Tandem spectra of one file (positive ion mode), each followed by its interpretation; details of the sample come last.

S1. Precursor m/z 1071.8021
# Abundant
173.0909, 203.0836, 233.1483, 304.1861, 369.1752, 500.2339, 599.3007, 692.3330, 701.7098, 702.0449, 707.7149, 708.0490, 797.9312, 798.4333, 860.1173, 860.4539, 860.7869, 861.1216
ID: Small ions: 173.0909 C7H13N2O3+. No formula scored well. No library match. Eluted at 3.9 min.

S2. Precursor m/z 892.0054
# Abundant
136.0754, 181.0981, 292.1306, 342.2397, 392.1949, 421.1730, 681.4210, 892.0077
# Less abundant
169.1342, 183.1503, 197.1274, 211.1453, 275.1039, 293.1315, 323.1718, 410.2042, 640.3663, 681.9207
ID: Small ions: 136.0754 C8H10NO+. Often a marker: 136.0754 (tyrosine immonium); isomers are possible. No formula scored well. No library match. Eluted at 4.3 min.

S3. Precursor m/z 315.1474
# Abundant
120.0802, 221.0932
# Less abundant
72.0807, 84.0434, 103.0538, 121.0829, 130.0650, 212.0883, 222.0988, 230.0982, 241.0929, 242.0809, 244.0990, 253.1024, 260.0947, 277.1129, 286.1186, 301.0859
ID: Small ions: 130.0650 C9H8N+, 120.0802 C8H10N+, 103.0538 C8H7+, 84.0434 C4H6NO+, 72.0807 C4H10N+. Often a marker: 120.0802 (phenylalanine immonium); isomers are possible. No formula scored well. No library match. Eluted at 4.1 min.

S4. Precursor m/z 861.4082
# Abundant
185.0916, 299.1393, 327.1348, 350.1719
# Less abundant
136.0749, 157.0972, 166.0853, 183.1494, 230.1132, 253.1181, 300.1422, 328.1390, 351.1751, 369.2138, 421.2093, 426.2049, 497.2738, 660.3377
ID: Small ions: 136.0749 C8H10NO+. Often a marker: 136.0749 (tyrosine immonium); isomers are possible. No formula scored well. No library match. Eluted at 4.0 min.

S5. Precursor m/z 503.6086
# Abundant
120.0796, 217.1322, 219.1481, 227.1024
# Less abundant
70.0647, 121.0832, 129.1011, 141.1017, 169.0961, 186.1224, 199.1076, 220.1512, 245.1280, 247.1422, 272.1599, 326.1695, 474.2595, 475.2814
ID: Small ions: 141.1017 C7H13N2O+, 120.0796 C8H10N+, 70.0647 C4H8N+. Often a marker: 120.0796 (phenylalanine immonium); isomers are possible. No formula scored well. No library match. Eluted at 3.8 min.

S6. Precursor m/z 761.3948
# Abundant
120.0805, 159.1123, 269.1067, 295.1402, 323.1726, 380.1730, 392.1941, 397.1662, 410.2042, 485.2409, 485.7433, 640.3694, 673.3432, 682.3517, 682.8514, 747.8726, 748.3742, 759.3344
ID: Small ions: 159.1123 C7H15N2O2+, 120.0805 C8H10N+. Often a marker: 120.0805 (phenylalanine immonium); isomers are possible. No formula scored well. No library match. Eluted at 4.0 min.

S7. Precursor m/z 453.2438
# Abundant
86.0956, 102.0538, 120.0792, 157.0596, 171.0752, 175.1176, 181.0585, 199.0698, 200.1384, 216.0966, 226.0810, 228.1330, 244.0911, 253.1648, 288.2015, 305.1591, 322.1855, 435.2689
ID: Small ions: 171.0752 C7H11N2O3+, 157.0596 C6H9N2O3+, 86.0956 C5H12N+. Often a marker: 86.0956 (leucine or isoleucine immonium); isomers are possible. No formula scored well. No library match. Eluted at 3.5 min.

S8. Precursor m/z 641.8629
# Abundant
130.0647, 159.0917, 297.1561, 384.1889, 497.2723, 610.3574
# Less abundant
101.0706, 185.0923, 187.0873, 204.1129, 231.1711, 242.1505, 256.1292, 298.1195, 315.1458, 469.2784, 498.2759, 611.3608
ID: Small ions: 159.0917 C10H11N2+, 130.0647 C9H8N+, 101.0706 C4H9N2O+. Often a marker: 159.0917 (tryptophan immonium), 130.0647 (indole methylene); isomers are possible. No formula scored well. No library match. Eluted at 4.3 min.

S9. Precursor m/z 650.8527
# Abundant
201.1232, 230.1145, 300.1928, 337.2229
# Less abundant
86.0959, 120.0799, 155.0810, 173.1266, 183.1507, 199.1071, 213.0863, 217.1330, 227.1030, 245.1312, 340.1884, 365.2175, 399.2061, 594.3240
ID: Small ions: 155.0810 C7H11N2O2+, 120.0799 C8H10N+, 86.0959 C5H12N+. No formula scored well. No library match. Eluted at 4.1 min.

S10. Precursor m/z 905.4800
# Abundant
227.1031 [C11H11N6+], 326.1720 [C16H20N7O+], 491.2517, 492.2549, 735.3737, 736.3768, 905.4802 [C46H65N8O11+ (precursor)]
# Less abundant
217.1339, 245.1287, 265.1552, 268.1662, 327.1746, 415.2356 [C27H31N2O2+], 471.2256, 570.2942 [C34H40N3O5+], 737.3791, 740.4001, 741.4032
ID: [M+H]+ of C46H64N8O11; probably CC(NC(=O)C(N)C(C)C)C(=O)N1CCCC1C(=O)NC(Cc1ccccc1)C(=O)N1CCCC1C(=O)NC(CCC(=O)O)C(=O)NC(C(=O)NC(Cc1ccccc1)C(=O)O)C(C)C or a near isomer. Class: Carboxylic acids and derivatives. Eluted at 4.1 min.
Chance of each structure for C46H64N8O11 [M+H]+: CC(NC(=O)C(N)C(C)C)C(=O)N1CCCC1C(=O)NC(Cc1ccccc1)C(=O)N1CCCC1C(=O)NC(CCC(=O)O)C(=O)NC(C(=O)NC(Cc1ccccc1)C(=O)O)C(C)C, p=0.78 | not listed, p=0.22

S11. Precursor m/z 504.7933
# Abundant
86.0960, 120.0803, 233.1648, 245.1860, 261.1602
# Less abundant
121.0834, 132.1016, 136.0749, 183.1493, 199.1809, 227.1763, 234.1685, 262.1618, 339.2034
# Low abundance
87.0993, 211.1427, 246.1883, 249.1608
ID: Small ions: 136.0749 C8H10NO+, 132.1016 C6H14NO2+, 120.0803 C8H10N+, 86.0960 C5H12N+. Often a marker: 136.0749 (tyrosine immonium), 120.0803 (phenylalanine immonium), 86.0960 (leucine or isoleucine immonium); isomers are possible. No formula scored well. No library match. Eluted at 4.3 min.

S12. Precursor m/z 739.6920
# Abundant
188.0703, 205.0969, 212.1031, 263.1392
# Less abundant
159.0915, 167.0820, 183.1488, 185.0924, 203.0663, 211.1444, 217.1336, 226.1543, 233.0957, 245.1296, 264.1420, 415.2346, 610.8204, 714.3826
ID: Small ions: 159.0915 C10H11N2+. No formula scored well. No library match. Eluted at 4.0 min.

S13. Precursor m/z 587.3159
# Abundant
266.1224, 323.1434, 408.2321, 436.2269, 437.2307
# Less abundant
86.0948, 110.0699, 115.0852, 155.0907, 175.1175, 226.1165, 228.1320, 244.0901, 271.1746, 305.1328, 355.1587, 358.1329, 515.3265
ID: No formula scored well. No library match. Eluted at 3.6 min.

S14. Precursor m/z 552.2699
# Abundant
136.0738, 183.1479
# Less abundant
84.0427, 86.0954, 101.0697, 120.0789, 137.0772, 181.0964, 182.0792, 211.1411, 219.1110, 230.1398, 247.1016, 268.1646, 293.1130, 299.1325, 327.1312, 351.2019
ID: Small ions: 86.0954 C5H12N+. No formula scored well. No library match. Eluted at 3.6 min.

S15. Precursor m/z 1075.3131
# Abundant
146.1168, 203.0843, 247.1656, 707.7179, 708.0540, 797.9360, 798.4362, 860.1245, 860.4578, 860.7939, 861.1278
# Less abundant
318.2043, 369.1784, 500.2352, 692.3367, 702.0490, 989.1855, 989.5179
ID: Small ions: 146.1168 C7H16NO2+. No formula scored well. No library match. Eluted at 4.0 min.

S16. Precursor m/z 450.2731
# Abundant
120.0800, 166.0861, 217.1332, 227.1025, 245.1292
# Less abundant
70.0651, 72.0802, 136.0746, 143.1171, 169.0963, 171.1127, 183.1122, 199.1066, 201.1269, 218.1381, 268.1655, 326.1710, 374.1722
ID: Small ions: 169.0963 C8H13N2O2+, 166.0861 C9H12NO2+, 143.1171 C7H15N2O+, 120.0800 C8H10N+, 72.0802 C4H10N+, 70.0651 C4H8N+. Often a marker: 120.0800 (phenylalanine immonium); isomers are possible. No formula scored well. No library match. Eluted at 4.2 min.

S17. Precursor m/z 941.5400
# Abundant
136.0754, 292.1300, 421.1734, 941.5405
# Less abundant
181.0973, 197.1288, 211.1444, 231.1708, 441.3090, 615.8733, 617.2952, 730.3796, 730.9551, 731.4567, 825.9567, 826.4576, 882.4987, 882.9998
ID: Small ions: 136.0754 C8H10NO+. Often a marker: 136.0754 (tyrosine immonium); isomers are possible. No formula scored well. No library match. Eluted at 4.4 min.

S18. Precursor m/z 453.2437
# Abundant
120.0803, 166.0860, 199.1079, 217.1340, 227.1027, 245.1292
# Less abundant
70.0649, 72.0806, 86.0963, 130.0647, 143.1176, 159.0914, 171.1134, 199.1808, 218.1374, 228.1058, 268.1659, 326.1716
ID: Small ions: 166.0860 C9H12NO2+, 159.0914 C10H11N2+, 143.1176 C7H15N2O+, 130.0647 C9H8N+, 120.0803 C8H10N+, 86.0963 C5H12N+, 72.0806 C4H10N+, 70.0649 C4H8N+. Often a marker: 120.0803 (phenylalanine immonium); isomers are possible. No formula scored well. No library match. Eluted at 4.1 min.

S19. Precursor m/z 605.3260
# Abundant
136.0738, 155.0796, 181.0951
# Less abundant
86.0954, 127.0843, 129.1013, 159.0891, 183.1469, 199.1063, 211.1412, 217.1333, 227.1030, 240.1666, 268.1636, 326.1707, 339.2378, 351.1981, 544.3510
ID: No formula scored well. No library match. Eluted at 3.7 min.

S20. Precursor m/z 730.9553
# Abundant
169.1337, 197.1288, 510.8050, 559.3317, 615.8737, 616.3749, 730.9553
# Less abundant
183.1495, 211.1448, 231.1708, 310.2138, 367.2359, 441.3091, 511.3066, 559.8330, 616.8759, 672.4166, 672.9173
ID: No formula scored well. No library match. Eluted at 4.4 min.

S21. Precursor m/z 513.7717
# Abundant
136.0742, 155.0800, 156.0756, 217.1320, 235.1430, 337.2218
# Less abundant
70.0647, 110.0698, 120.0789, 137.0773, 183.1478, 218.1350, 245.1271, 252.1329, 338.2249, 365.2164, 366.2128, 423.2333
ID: Small ions: 156.0756 C6H10N3O2+, 70.0647 C4H8N+. No formula scored well. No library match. Eluted at 3.5 min.

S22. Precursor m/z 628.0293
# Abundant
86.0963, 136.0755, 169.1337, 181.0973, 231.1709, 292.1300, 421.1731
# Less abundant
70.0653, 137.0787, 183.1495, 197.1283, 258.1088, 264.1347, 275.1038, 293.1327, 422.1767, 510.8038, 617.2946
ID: Small ions: 136.0755 C8H10NO+, 86.0963 C5H12N+, 70.0653 C4H8N+. Often a marker: 136.0755 (tyrosine immonium), 86.0963 (leucine or isoleucine immonium); isomers are possible. No formula scored well. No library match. Eluted at 4.4 min.

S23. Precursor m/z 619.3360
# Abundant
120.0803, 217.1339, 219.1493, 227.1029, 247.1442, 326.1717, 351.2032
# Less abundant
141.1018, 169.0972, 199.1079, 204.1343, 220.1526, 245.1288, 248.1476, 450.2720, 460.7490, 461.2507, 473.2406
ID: Small ions: 141.1018 C7H13N2O+, 120.0803 C8H10N+. Often a marker: 120.0803 (phenylalanine immonium); isomers are possible. No formula scored well. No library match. Eluted at 4.0 min.

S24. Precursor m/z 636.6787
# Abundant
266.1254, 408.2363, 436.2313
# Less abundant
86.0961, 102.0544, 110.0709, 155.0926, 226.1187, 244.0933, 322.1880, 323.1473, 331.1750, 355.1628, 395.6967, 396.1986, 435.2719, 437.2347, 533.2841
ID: Small ions: 110.0709 C5H8N3+, 102.0544 C4H8NO2+, 86.0961 C5H12N+. Often a marker: 110.0709 (histidine immonium); isomers are possible. No formula scored well. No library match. Eluted at 4.0 min.

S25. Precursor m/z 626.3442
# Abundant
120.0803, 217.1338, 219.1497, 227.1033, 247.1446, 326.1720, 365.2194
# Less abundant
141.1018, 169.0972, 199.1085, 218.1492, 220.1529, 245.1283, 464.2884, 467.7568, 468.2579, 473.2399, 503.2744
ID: Precursor loses C6H10O5 to 464.2884. Small ions: 141.1018 C7H13N2O+, 120.0803 C8H10N+. Often a marker: 120.0803 (phenylalanine immonium); isomers are possible. No formula scored well. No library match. Eluted at 4.1 min.

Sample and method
Organism: Mus musculus
Acquired on: impact
Study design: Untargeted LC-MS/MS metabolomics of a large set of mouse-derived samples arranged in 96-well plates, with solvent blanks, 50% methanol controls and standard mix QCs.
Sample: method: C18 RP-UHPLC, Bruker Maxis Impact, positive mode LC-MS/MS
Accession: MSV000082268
